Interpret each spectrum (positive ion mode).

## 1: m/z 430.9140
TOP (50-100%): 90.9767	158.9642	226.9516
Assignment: Reads as salt cluster ion (C6H6O12Na7+). Confidence 0.84. Retention 8.5 min.

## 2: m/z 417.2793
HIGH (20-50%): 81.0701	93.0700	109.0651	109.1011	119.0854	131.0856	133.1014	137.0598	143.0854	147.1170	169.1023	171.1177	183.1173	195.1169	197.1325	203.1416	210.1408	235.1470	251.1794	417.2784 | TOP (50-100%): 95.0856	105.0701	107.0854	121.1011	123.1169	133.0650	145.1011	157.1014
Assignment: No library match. Tentative formulas, best first: C29H37O2+ (score 0.88, explains 96%). Assuming C29H37O2+: main product ions: 251.1794 C19H23+, 197.1325 C15H17+, 195.1169 C15H15+, 183.1173 C14H15+, 171.1177 C13H15+, 157.1014 C12H13+, 147.1170 C11H15+, 145.1011 C11H13+, 143.0854 C11H11+, 137.0598 C8H9O2+, 133.0650 C9H9O+, 131.0856 C10H11+, 123.1169 C9H15+, 119.0854 C9H11+, 109.1011 C8H13+, 109.0651 C7H9O+, 107.0854 C8H11+, 105.0701 C8H9+, 95.0856 C7H11+, 93.0700 C7H9+, 81.0701 C6H9+. Retention 8.8 min.

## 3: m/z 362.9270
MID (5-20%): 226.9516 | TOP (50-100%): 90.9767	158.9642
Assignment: Reads as salt cluster ion (C5H5O10Na6+). Confidence 0.94. Retention 8.6 min.

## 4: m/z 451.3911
MID (5-20%): 213.1623	215.1803	217.1963 | HIGH (20-50%): 85.0648	91.0541	105.0697	119.0855	123.1168	133.1007	147.1168	159.1166	163.1481	173.1326	175.1482	187.1482	189.1647	203.1806	229.1963	433.3813 | TOP (50-100%): 81.0701	93.0701	95.0856	107.0853	109.1008	121.1013	135.1163	149.1323	161.1320
Assignment: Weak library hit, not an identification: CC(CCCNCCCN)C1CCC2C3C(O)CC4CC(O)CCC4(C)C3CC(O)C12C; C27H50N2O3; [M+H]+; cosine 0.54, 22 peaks. Tentative formulas, best first: C27H51N2O3+ (score 0.41, explains 93%). Mass differences fit H2O to 433.3813. By mass alone: 173.1326 C13H17+, 163.1481 C12H19+, 161.1320 C12H17+, 159.1166 C12H15+, 149.1323 C11H17+, 147.1168 C11H15+, 135.1163 C10H15+, 123.1168 C9H15+, 119.0855 C9H11+, 109.1008 C8H13+, 107.0853 C8H11+, 105.0697 C8H9+, 95.0856 C7H11+, 93.0701 C7H9+, 91.0541 C7H7+, 85.0648 C5H9O+, 81.0701 C6H9+. Commonly read as 91.0541 (benzyl or tropylium), though other structures fit. Retention 9.0 min.

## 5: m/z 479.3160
LOW (0-5%): 108.0947	121.1236	123.1172 [C9H15+]	141.1453	205.0873	219.2667	227.1797 [C17H23+]	229.1949 [C17H25+]	292.2158 | MID (5-20%): 81.0698 [C6H9+]	93.0702 [C7H9+]	95.0854 [C7H11+]	105.0701 [C8H9+]	107.0858 [C8H11+]	119.0856 [C9H11+]	121.1011	133.1014	147.1169 [C11H15+]	151.0758 [C9H11O2+]	159.1171 [C12H15+]	216.9240	231.1027 [C14H15O3+]	447.2899 [C30H39O3+ (CH4O lost)] | HIGH (20-50%): 161.1325 [C12H17+] | TOP (50-100%): 197.0809 [C10H13O4+]
Assignment: Ion formula probably C31H43O4+. Another ion of the same compound would help confirm this. Confidence 0.68. Retention 8.2 min.

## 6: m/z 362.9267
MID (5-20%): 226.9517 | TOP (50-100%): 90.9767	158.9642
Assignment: Likely inorganic or metal-containing ion. Confidence 0.80. Retention 9.2 min.

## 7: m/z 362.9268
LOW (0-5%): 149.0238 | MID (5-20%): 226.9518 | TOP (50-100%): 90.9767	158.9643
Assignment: Reads as salt cluster ion (C5H5O10Na6+). Confidence 0.94. Retention 8.4 min.

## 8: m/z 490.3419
MID (5-20%): 129.0186	245.1171	249.0684 [C13H14O3P+]	309.8255	312.0588	361.9110	382.9076	449.3462 | HIGH (20-50%): 305.1306 [C17H22O3P+ (C12H27N lost)]	417.2564 [C25H38O3P+ (C4H11N lost)]	473.3196 [C29H46O3P+ (NH3 lost)] | TOP (50-100%): 361.1926 [C21H30O3P+ (C8H19N lost)]
Assignment: Ion formula probably C29H49NO3P+. Class: Benzene and substituted derivatives. Confidence 0.78. Retention 9.1 min.
Chance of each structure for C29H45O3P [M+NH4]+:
bis(2,4-ditert-butylphenyl) methyl phosphite, COP(Oc1ccc(C(C)(C)C)cc1C(C)(C)C)Oc1ccc(C(C)(C)C)cc1C(C)(C)C 30%
CC(C)(C)c1ccc(OP(C)(=O)Oc2ccc(C(C)(C)C)cc2C(C)(C)C)c(C(C)(C)C)c1 11%
other 59%

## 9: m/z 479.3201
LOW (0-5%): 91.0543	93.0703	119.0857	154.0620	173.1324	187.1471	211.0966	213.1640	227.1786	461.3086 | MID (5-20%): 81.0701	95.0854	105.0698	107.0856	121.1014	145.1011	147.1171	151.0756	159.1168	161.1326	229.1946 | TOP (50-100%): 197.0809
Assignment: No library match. Tentative formulas, best first: C24H47O9+ (score 0.60, explains 93%); C28H47O4S+ (score 0.32, explains 93%). The first would be C24H46O9 as [M+H]+. Assuming C24H47O9+: peaks explained: 229.1946 C17H25+, 211.0966 C11H15O4+, 197.0809 C10H13O4+, 173.1324 C13H17+, 161.1326 C12H17+, 159.1168 C12H15+, 151.0756 C9H11O2+, 147.1171 C11H15+, 145.1011 C11H13+, 107.0856 C8H11+, 105.0698 C8H9+, 95.0854 C7H11+, 93.0703 C7H9+, 81.0701 C6H9+. Retention 8.2 min.

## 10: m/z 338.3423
MID (5-20%): 85.1014 [C6H13+]	86.0602 [C4H8NO+]	93.0701 [C7H9+]	97.0651 [C6H9O+]	107.0853 [C8H11+]	111.0805 [C7H11O+]	114.0912 [C6H12NO+]	123.1168 [C9H15+]	125.0965 [C8H13O+]	125.1326 [C9H17+]	128.1070 [C7H14NO+]	139.1119 [C9H15O+ (C13H29N lost)]	142.1224 [C8H16NO+ (C14H28 lost)]	153.1277 [C10H17O+ (C12H27N lost)]	163.1484 [C12H19+ (C10H25NO lost)] | HIGH (20-50%): 81.0701 [C6H9+]	95.0856 [C7H11+]	100.0757 [C5H10NO+]	109.1013 [C8H13+]	111.1169 [C8H15+]	121.1011	135.1169 [C10H15+]	149.1327 [C11H17+ (C11H27NO lost)]	303.3045 [C22H39+ (H2O + NH3 lost)]	321.3157 [C22H41O+ (NH3 lost)] | TOP (50-100%): 83.0857 [C6H11+]	97.1012 [C7H13+]	338.3421 [C22H44NO+ precursor]
Assignment: Ion C22H44NO+, likely [M+H]+ of C22H43NO; structure open. Class: Fatty Acyls. Confidence 0.98. Retention 9.0 min.

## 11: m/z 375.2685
MID (5-20%): 135.1167 [C10H15+]	155.0854 [C12H11+]	181.1014 [C14H13+ (C13H22O lost)] | HIGH (20-50%): 79.0545 [C6H7+]	91.0542 [C7H7+]	93.0700 [C7H9+]	107.0856 [C8H11+]	109.1012 [C8H13+]	131.0855 [C10H11+]	133.1011	143.0855 [C11H11+]	147.1168 [C11H15+]	159.1167 [C12H15+]	169.1013 [C13H13+]	171.1168 [C13H15+]	183.1170 [C14H15+ (C13H20O lost)]	195.1169 [C15H15+ (C12H20O lost)]	197.1326 [C15H17+ (C12H18O lost)]	209.1325 [C16H17+ (C11H18O lost)] | TOP (50-100%): 81.0701 [C6H9+]	95.0492 [C6H7O+]	95.0856 [C7H11+]	105.0699 [C8H9+]	119.0855 [C9H11+]	121.1012	123.1168 [C9H15+]	145.1013 [C11H13+]	157.1012 [C12H13+]
Assignment: Ion formula probably C27H35O+. Confidence 0.74. Retention 8.2 min.
Chance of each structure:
3-hydroxy-10'-apo-alpha-carotenal, CC(C=CC=O)=CC=CC=C(C)C=CC=C(C)C=CC1C(C)=CC(O)CC1(C)C as [M+H-H2O]+ 13%
CC(C=CC=O)=CC=CC=C(C)C=CC=C(C)C=CC1C(C)=CC=CC1(C)C as [M+H]+ (in silico) 9%
other 78%

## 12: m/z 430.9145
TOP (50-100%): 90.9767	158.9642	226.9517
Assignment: Reads as salt cluster ion (C6H6O12Na7+). Confidence 0.84. Retention 8.4 min.

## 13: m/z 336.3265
LOW (0-5%): 79.0544 [C6H7+]	81.0700 [C6H9+]	85.1014 [C6H13+]	93.0700 [C7H9+]	96.0810 [C6H10N+]	107.0857 [C8H11+]	109.1016 [C8H13+]	135.1179 [C10H15+]	152.1435 [C10H18N+ (C12H24O lost)]	164.1436 [C11H18N+ (C11H24O lost)]	166.1581 [C11H20N+ (C11H22O lost)]	169.0657	180.1742 [C12H22N+ (C10H20O lost)]	206.1904 [C14H24N+ (C8H18O lost)]	236.0261	274.9283	318.3135 | MID (5-20%): 83.0856 [C6H11+]	95.0856 [C7H11+]	111.1166 [C8H15+]	124.1120 [C8H14N+]	138.1277 [C9H16N+ (C13H26O lost)]	158.9643	161.1324 [C12H17+ (C10H25NO lost)]	226.9517 | HIGH (20-50%): 90.9767	97.1011 [C7H13+] | TOP (50-100%): 336.3264 [C22H42NO+ precursor]
Assignment: Ion formula probably C22H42NO+. Confidence 0.59. Retention 8.5 min.

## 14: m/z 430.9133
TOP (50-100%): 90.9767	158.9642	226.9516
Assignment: Reads as salt cluster ion (C6H6O12Na7+). Confidence 0.84. Retention 8.3 min.

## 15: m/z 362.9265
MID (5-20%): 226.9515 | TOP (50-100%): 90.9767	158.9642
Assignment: Reads as salt cluster ion (C5H5O10Na6+). Confidence 0.94. Retention 9.0 min.

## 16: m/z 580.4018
LOW (0-5%): 93.0700 [C7H9+]	110.0968 [C7H12N+]	121.0930	131.0848 [C10H11+]	170.0871	394.0080	432.4289 | MID (5-20%): 91.0545 [C7H7+]	91.9053	95.0855 [C7H11+]	105.0699 [C8H9+]	107.0856 [C8H11+]	119.0855 [C9H11+]	121.1013	126.0912 [C7H12NO+]	133.1021	135.1155	147.1165 [C11H15+]	161.1325 [C12H17+]	173.1325 [C13H17+]	231.1021 [C14H15O3+]	237.1125 [C13H17O4+]	399.1354	459.3115 [C28H43O5+ (C8H11N lost)]	535.6274	580.4010 [C36H54NO5+ precursor] | HIGH (20-50%): 81.0701 [C6H9+] | TOP (50-100%): 197.0809 [C10H13O4+]
Assignment: Ion formula probably C36H54NO5+. Confidence 0.63. Retention 9.1 min.

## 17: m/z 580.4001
LOW (0-5%): 79.0546	91.0542 [C7H7+]	109.1016 [C8H13+]	149.1330 [C11H17+]	154.0628	173.1332 [C13H17+] | MID (5-20%): 81.0701 [C6H9+]	93.0700 [C7H9+]	95.0856 [C7H11+]	105.0700 [C8H9+]	107.0857 [C8H11+]	119.0856 [C9H11+]	121.1014	123.1168 [C9H15+]	126.0914 [C7H12NO+]	133.1015	135.1169 [C10H15+]	147.1169 [C11H15+]	151.0754 [C9H11O2+]	159.1168 [C12H15+]	161.1326 [C12H17+]	169.0865 [C9H13O3+]	231.1014 [C14H15O3+]	235.0972 [C13H15O4+]	237.1116 [C13H17O4+]	580.3940 [C36H54NO5+ precursor] | HIGH (20-50%): 100.0758 [C5H10NO+] | TOP (50-100%): 197.0809 [C10H13O4+]
Assignment: Ion formula probably C36H54NO5+. Confidence 0.63. Retention 9.0 min.

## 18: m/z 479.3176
LOW (0-5%): 81.0700 [C6H9+]	93.0698 [C7H9+]	109.1011	133.1009	135.1167 [C10H15+]	145.1011 [C11H13+]	151.0755 [C9H11O2+]	169.0861	173.1320 [C13H17+]	187.1480	213.1644	227.1797	229.1951 [C17H25+]	231.1019 [C14H15O3+]	237.1114 | MID (5-20%): 95.0854 [C7H11+]	105.0699 [C8H9+]	107.0856 [C8H11+]	119.0853 [C9H11+]	121.1010	147.1167 [C11H15+]	159.1169 [C12H15+]	181.0856 [C10H13O3+] | HIGH (20-50%): 161.1326 [C12H17+] | TOP (50-100%): 197.0808 [C10H13O4+]
Assignment: Ion formula probably C31H43O4+. Another ion of the same compound would help confirm this. Confidence 0.55. Retention 8.2 min.

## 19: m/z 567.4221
MID (5-20%): 137.0963 [C9H13O+]	159.1172 [C12H15+]	185.1333 [C14H17+]	195.1171 [C15H15+]	209.1326 [C16H17+]	349.2508 | HIGH (20-50%): 81.0701 [C6H9+]	93.0699 [C7H9+]	95.0854 [C7H11+]	105.0700 [C8H9+]	107.0854 [C8H11+]	121.1011	123.1170 [C9H15+]	133.1013	139.1117 [C9H15O+]	145.1013 [C11H13+]	147.1169 [C11H15+]	157.1016 [C12H13+]	165.1278 [C11H17O+]	171.1168 [C13H15+]	173.1327 [C13H17+]	191.1427 [C13H19O+]	197.1321 [C15H17+]	205.1587 [C14H21O+] | TOP (50-100%): 109.1012 [C8H13+]	119.0856 [C9H11+]	133.0648 [C9H9O+]	203.1430 [C14H19O+]
Assignment: Tentatively 4'-hydroxyechinenone, CC(C=CC=C(C)C=CC1=C(C)C(=O)CCC1(C)C)=CC=CC=C(C)C=CC=C(C)C=CC1=C(C)C(O)CCC1(C)C or a related isomer (C40H54O2, [M+H]+). Class: Prenol lipids. Confidence 0.50. Retention 9.2 min.
Chance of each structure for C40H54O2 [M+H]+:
3'-Hydroxyechinenone, CC(C=CC=C(C)C=CC1=C(C)CC(O)CC1(C)C)=CC=CC=C(C)C=CC=C(C)C=CC1=C(C)C(=O)CCC1(C)C 17%
4'-hydroxyechinenone, CC(C=CC=C(C)C=CC1=C(C)C(=O)CCC1(C)C)=CC=CC=C(C)C=CC=C(C)C=CC1=C(C)C(O)CCC1(C)C 10%
CC(C=CC=C(C)C=CC1=C(C)C(=O)CCC1(C)C)=CC=CC=C(C)C=CC=C(C)C=CC1=C(C)CCC(O)C1(C)C 4%
other 69%

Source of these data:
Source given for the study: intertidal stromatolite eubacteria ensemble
Acquired on: Q Exactive
Preparation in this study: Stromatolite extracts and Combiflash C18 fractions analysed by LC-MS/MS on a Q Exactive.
Sample: setting: intertidal pool
Title: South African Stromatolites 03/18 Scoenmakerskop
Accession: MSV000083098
